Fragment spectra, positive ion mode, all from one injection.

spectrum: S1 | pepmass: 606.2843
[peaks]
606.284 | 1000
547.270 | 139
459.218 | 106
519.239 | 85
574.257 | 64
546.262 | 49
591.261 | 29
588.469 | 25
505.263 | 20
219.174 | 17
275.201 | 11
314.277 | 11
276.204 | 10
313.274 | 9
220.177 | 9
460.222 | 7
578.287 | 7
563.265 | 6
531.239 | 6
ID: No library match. No confident formula. Losses from the precursor: CH4O to 574.257, C2H4O2 to 546.262. Retention time: 480 s.

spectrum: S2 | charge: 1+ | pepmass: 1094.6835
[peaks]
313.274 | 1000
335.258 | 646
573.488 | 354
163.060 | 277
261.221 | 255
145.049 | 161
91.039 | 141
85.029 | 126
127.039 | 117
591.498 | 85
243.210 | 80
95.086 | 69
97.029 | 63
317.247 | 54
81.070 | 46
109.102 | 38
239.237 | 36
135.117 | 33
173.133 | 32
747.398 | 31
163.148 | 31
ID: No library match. No confident formula. Low-mass fragments fit 127.039 C6H7O3+, 97.029 C5H5O2+, 95.086 C7H11+, 91.039 C3H7O3+, 85.029 C4H5O2+. Retention time: 483 s.

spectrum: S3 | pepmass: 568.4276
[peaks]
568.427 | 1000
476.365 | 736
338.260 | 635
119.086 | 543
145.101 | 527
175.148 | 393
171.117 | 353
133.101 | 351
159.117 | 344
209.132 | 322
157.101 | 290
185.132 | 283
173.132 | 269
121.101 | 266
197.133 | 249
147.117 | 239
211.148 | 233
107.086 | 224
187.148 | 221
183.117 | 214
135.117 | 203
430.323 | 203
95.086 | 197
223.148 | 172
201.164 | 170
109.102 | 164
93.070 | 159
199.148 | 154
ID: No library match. Formula candidates: C36H59NO2P+, score 0.14. Low-mass fragments fit 173.132 C13H17+, 171.117 C13H15+, 159.117 C12H15+, 157.101 C12H13+, 147.117 C11H15+, 145.101 C11H13+, 135.117 C10H15+, 133.101 C10H13+, 121.101 C9H13+, 119.086 C9H11+, 109.102 C8H13+, 107.086 C8H11+, 95.086 C7H11+, 93.070 C7H9+. Retention time: 469 s.

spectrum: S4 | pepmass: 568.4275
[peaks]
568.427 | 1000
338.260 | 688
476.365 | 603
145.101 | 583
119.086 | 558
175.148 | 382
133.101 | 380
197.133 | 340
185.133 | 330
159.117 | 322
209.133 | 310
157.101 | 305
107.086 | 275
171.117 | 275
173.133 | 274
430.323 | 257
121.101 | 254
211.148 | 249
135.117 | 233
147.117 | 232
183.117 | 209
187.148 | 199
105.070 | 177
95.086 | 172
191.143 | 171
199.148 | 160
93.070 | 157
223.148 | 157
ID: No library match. Formula candidates: C36H59NO2P+, score 0.14. Low-mass fragments fit 173.133 C13H17+, 171.117 C13H15+, 159.117 C12H15+, 157.101 C12H13+, 147.117 C11H15+, 145.101 C11H13+, 135.117 C10H15+, 133.101 C10H13+, 121.101 C9H13+, 119.086 C9H11+, 107.086 C8H11+, 105.070 C8H9+, 95.086 C7H11+, 93.070 C7H9+. Retention time: 471 s.

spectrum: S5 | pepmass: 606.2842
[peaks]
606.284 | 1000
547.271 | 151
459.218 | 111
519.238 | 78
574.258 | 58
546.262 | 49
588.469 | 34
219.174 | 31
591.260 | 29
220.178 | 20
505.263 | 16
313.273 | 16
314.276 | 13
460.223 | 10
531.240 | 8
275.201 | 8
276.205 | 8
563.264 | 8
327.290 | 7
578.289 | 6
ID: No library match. No confident formula. Losses from the precursor: CH4O to 574.258, C2H4O2 to 546.262. Retention time: 481 s.

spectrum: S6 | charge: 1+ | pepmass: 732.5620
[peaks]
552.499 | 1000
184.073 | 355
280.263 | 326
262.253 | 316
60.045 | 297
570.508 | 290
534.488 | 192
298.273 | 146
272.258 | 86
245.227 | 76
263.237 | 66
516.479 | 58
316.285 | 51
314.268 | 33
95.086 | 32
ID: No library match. No confident formula. Losses from the precursor: C6H10O5 to 570.508, C6H12O6 to 552.499. Low-mass fragments fit 60.045 C2H6NO+. Retention time: 474 s.

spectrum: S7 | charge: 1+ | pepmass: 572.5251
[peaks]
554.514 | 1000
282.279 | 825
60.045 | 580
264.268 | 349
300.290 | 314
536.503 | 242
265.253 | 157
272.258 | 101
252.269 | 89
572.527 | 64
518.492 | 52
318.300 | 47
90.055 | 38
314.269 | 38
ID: Tentatively the lipid Cer 34:0;O4 (C34H69NO5, [M+H]+). Retention time: 483 s.
Annotated peaks: 60.045 = C2H6NO+; 252.269 = C17H34N+; 264.268 = C18H34N+; 265.253 = C18H33O+; 272.258 = C16H34NO2+; 282.279 = C18H36NO+; 300.290 = C18H38NO2+; 318.300 = C18H40NO3+; 518.492 = C34H64NO2+; 536.503 = C34H66NO3+; 554.514 = C34H68NO4+; 572.527 = C34H70NO5+ precursor

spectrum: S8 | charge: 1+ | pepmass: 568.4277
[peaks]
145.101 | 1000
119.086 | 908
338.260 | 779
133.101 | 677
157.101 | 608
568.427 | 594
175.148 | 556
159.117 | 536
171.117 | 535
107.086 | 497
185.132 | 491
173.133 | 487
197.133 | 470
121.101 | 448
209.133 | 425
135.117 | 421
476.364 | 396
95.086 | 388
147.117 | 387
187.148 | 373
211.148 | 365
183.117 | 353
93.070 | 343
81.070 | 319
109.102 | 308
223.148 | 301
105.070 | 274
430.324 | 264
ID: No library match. Formula candidates: C36H59NO2P+, score 0.14. Low-mass fragments fit 173.133 C13H17+, 171.117 C13H15+, 159.117 C12H15+, 157.101 C12H13+, 147.117 C11H15+, 145.101 C11H13+, 135.117 C10H15+, 133.101 C10H13+, 121.101 C9H13+, 119.086 C9H11+, 109.102 C8H13+, 107.086 C8H11+, 105.070 C8H9+, 95.086 C7H11+, 93.070 C7H9+, 81.070 C6H9+. Retention time: 475 s.

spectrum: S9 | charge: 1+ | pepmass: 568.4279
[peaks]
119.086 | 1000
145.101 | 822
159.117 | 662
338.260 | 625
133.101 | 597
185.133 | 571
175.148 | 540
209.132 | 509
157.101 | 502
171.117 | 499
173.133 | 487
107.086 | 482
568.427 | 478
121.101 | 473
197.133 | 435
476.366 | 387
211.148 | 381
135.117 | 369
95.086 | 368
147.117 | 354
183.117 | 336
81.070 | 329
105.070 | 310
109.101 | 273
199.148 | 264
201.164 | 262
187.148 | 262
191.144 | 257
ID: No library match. Formula candidates: C36H59NO2P+, score 0.14. Low-mass fragments fit 173.133 C13H17+, 171.117 C13H15+, 159.117 C12H15+, 157.101 C12H13+, 147.117 C11H15+, 145.101 C11H13+, 135.117 C10H15+, 133.101 C10H13+, 121.101 C9H13+, 119.086 C9H11+, 109.101 C8H13+, 107.086 C8H11+, 105.070 C8H9+, 95.086 C7H11+, 81.070 C6H9+. Retention time: 478 s.

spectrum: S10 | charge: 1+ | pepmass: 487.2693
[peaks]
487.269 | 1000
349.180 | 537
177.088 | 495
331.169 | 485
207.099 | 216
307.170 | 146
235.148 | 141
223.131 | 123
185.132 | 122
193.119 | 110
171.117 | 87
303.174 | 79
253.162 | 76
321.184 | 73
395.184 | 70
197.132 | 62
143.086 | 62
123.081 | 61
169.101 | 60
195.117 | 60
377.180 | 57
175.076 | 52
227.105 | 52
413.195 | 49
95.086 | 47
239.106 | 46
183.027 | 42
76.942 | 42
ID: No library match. No confident formula. Low-mass fragments fit 171.117 C13H15+, 169.101 C13H13+, 143.086 C11H11+, 123.081 C8H11O+, 95.086 C7H11+. Retention time: 482 s.

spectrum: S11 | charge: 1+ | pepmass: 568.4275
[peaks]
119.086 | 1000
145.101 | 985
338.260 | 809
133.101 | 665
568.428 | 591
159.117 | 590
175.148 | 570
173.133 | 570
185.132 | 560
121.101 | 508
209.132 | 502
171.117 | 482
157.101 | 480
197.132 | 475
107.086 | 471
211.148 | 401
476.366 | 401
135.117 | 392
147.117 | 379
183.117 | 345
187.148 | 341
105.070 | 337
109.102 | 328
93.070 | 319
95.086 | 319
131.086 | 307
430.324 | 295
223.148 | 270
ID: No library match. Formula candidates: C36H59NO2P+, score 0.14. Low-mass fragments fit 173.133 C13H17+, 171.117 C13H15+, 159.117 C12H15+, 157.101 C12H13+, 147.117 C11H15+, 145.101 C11H13+, 135.117 C10H15+, 133.101 C10H13+, 131.086 C10H11+, 121.101 C9H13+, 119.086 C9H11+, 109.102 C8H13+, 107.086 C8H11+, 105.070 C8H9+, 95.086 C7H11+, 93.070 C7H9+. Retention time: 472 s.

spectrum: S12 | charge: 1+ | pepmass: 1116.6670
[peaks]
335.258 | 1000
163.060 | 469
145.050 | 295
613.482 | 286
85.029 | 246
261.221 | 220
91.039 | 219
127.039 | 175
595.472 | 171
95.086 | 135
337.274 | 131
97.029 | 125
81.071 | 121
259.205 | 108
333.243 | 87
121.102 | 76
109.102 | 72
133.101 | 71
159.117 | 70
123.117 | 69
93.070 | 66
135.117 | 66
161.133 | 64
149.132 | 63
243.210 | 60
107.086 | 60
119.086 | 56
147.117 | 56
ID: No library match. No confident formula. Low-mass fragments fit 161.133 C12H17+, 159.117 C12H15+, 149.132 C11H17+, 147.117 C11H15+, 135.117 C10H15+, 133.101 C10H13+, 127.039 C6H7O3+, 123.117 C9H15+, 121.102 C9H13+, 119.086 C9H11+, 109.102 C8H13+, 107.086 C8H11+, 97.029 C5H5O2+, 95.086 C7H11+, 93.070 C7H9+, 91.039 C3H7O3+, 85.029 C4H5O2+, 81.071 C6H9+. Retention time: 472 s.

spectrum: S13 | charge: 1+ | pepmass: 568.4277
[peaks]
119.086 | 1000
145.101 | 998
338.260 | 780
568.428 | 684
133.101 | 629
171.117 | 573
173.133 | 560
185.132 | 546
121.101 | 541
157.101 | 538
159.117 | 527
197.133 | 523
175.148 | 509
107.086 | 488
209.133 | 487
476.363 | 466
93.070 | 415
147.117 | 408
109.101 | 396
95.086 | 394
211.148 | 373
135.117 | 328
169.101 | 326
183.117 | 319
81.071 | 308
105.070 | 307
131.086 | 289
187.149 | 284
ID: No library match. Formula candidates: C36H59NO2P+, score 0.13. Low-mass fragments fit 173.133 C13H17+, 171.117 C13H15+, 169.101 C13H13+, 159.117 C12H15+, 157.101 C12H13+, 147.117 C11H15+, 145.101 C11H13+, 135.117 C10H15+, 133.101 C10H13+, 131.086 C10H11+, 121.101 C9H13+, 119.086 C9H11+, 109.101 C8H13+, 107.086 C8H11+, 105.070 C8H9+, 95.086 C7H11+, 93.070 C7H9+, 81.071 C6H9+. Retention time: 476 s.

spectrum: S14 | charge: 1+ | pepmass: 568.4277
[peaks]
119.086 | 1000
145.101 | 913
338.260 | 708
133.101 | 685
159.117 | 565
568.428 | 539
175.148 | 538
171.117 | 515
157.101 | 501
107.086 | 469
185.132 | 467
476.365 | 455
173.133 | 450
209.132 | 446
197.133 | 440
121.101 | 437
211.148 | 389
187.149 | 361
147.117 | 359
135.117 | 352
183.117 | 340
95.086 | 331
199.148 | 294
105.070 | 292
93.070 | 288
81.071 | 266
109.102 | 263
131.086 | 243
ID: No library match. Formula candidates: C36H59NO2P+, score 0.14. Low-mass fragments fit 173.133 C13H17+, 171.117 C13H15+, 159.117 C12H15+, 157.101 C12H13+, 147.117 C11H15+, 145.101 C11H13+, 135.117 C10H15+, 133.101 C10H13+, 131.086 C10H11+, 121.101 C9H13+, 119.086 C9H11+, 109.102 C8H13+, 107.086 C8H11+, 105.070 C8H9+, 95.086 C7H11+, 93.070 C7H9+, 81.071 C6H9+. Retention time: 473 s.

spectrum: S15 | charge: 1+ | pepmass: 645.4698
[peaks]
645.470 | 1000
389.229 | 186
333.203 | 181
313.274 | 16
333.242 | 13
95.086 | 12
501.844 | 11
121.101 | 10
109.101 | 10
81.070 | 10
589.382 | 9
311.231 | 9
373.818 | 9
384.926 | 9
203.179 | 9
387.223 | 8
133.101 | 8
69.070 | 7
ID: Ion formula probably C37H66NaO7+. Retention time: 478 s.
Annotated peaks: 81.070 = C6H9+; 95.086 = C7H11+; 109.101 = C8H13+; 121.101 = C9H13+; 133.101 = C10H13+; 203.179 = C15H23+; 313.274 = C19H37O3+; 333.203 = C18H30NaO4+; 333.242 = C21H33O3+; 389.229 = C21H34NaO5+; 645.470 = C37H66NaO7+ precursor

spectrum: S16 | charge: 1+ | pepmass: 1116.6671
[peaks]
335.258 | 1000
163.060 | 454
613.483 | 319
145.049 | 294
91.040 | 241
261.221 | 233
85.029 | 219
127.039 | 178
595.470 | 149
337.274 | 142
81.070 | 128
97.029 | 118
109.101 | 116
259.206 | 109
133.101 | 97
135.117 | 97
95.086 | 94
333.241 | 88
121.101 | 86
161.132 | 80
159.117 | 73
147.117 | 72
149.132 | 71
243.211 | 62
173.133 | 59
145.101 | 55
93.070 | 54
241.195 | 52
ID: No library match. No confident formula. Low-mass fragments fit 173.133 C13H17+, 161.132 C12H17+, 159.117 C12H15+, 149.132 C11H17+, 147.117 C11H15+, 145.101 C11H13+, 135.117 C10H15+, 133.101 C10H13+, 127.039 C6H7O3+, 121.101 C9H13+, 109.101 C8H13+, 97.029 C5H5O2+, 95.086 C7H11+, 93.070 C7H9+, 91.040 C3H7O3+, 85.029 C4H5O2+, 81.070 C6H9+. Retention time: 475 s.

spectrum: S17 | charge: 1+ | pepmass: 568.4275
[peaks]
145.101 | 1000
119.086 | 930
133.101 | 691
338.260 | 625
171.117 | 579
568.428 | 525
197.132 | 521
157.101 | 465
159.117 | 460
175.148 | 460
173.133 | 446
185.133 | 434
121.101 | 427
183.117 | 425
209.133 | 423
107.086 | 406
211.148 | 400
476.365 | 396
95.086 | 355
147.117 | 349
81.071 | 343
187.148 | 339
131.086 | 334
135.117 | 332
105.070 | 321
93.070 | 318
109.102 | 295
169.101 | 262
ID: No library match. Formula candidates: C36H59NO2P+, score 0.14. Low-mass fragments fit 173.133 C13H17+, 171.117 C13H15+, 169.101 C13H13+, 159.117 C12H15+, 157.101 C12H13+, 147.117 C11H15+, 145.101 C11H13+, 135.117 C10H15+, 133.101 C10H13+, 131.086 C10H11+, 121.101 C9H13+, 119.086 C9H11+, 109.102 C8H13+, 107.086 C8H11+, 105.070 C8H9+, 95.086 C7H11+, 93.070 C7H9+, 81.071 C6H9+. Retention time: 474 s.

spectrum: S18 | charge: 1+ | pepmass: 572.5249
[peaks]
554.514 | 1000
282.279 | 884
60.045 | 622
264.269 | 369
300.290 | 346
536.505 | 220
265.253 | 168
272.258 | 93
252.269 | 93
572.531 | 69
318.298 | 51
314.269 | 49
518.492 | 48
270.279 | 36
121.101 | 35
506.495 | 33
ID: Tentatively the lipid Cer 34:0;O4 (C34H69NO5, [M+H]+). Retention time: 480 s.
Annotated peaks: 60.045 = C2H6NO+; 252.269 = C17H34N+; 264.269 = C18H34N+; 265.253 = C18H33O+; 272.258 = C16H34NO2+; 282.279 = C18H36NO+; 300.290 = C18H38NO2+; 314.269 = C18H36NO3+; 518.492 = C34H64NO2+; 536.505 = C34H66NO3+; 554.514 = C34H68NO4+; 572.531 = C34H70NO5+ precursor

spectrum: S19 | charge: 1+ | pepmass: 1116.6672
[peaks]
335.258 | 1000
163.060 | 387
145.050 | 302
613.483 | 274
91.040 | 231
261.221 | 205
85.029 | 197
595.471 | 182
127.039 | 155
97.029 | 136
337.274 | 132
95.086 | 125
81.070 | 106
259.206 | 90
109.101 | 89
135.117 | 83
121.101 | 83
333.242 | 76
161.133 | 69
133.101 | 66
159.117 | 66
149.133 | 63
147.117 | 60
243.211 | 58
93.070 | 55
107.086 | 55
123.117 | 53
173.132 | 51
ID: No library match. No confident formula. Low-mass fragments fit 173.132 C13H17+, 161.133 C12H17+, 159.117 C12H15+, 149.133 C11H17+, 147.117 C11H15+, 135.117 C10H15+, 133.101 C10H13+, 127.039 C6H7O3+, 123.117 C9H15+, 121.101 C9H13+, 109.101 C8H13+, 107.086 C8H11+, 97.029 C5H5O2+, 95.086 C7H11+, 93.070 C7H9+, 91.040 C3H7O3+, 85.029 C4H5O2+, 81.070 C6H9+. Retention time: 473 s.

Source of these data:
Species: Gaultheria procumbens
Instrument: Orbitrap Fusion
Setting: botanical garden, adult live plants
Material: leaf
Project: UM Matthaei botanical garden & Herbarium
